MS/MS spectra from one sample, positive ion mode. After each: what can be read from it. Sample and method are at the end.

{"spectrum": 1, "precursor": 290.2322, "precursorCharge": "1+", "mz": [99.0444, 99.0808, 107.0858, 109.1014, 122.0271, 123.0805, 127.1118, 133.1011, 135.0804, 151.1116, 153.0908, 169.1221, 171.1014, 173.1323, 191.1428, 203.0735, 209.1534, 210.1566, 227.1639, 228.1674, 274.1101, 290.2321], "RelativeIntensity": [10, 14, 14, 59, 35, 10, 60, 7, 14, 23, 10, 8, 13, 7, 13, 21, 51, 11, 100, 17, 9, 9], "assignment": ["C5H7O2+", "C6H11O+", "C8H11+", "C8H13+", "", "C8H11O+", "C8H15O+", "C10H13+", "C9H11O+", "C10H15O+", "C9H13O2+", "", "", "C13H17+", "C13H19O+ (C2H13NO3 lost)", "", "C13H21O2+ (C2H11NO2 lost)", "", "C13H23O3+ (C2H9NO lost)", "", "", "C15H32NO4+ precursor"]}
Annotation: Likely formula C15H28O4 ([M+NH4]+, ion C15H32NO4+). Retention time: 169 s.

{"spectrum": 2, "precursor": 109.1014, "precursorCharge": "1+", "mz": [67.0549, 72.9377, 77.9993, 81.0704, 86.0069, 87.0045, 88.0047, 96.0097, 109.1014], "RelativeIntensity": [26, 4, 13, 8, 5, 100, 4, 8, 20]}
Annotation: Composition C8H13+; not identified further. A better scan would help confirm this. Some main peaks are unassigned, so the spectrum may be mixed. Retention time: 169 s.

{"spectrum": 3, "precursor": 276.2168, "precursorCharge": "1+", "mz": [59.0499, 70.0658, 71.0498, 72.0814, 95.0860, 99.0444, 109.0651, 109.1015, 110.0967, 120.0809, 123.0805, 125.0963, 127.1118, 127.1229, 141.0909, 151.1116, 164.1436, 166.1588, 190.1590, 209.1534, 209.2011, 227.1638], "RelativeIntensity": [28, 47, 10, 29, 13, 27, 10, 40, 21, 12, 23, 15, 39, 12, 11, 11, 16, 26, 49, 25, 100, 35], "assignment": ["C3H7O+", "", "C4H7O+", "", "C7H11+", "C5H7O2+", "C7H9O+", "C8H13+", "", "", "C8H11O+", "C8H13O+", "C8H15O+", "", "C8H13O2+", "C10H15O+", "C11H18N+", "C11H20N+", "C13H20N+ (CH10O4 lost)", "C13H21O2+ (CH9NO2 lost)", "", "C13H23O3+ (CH7NO lost)"]}
Annotation: Ion formula probably C14H30NO4+. Retention time: 170 s.

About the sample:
Sample origin: Homo sapiens
Instrument: Q Exactive
Study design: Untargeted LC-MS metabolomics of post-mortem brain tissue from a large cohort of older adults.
Material: brain tissue
Project: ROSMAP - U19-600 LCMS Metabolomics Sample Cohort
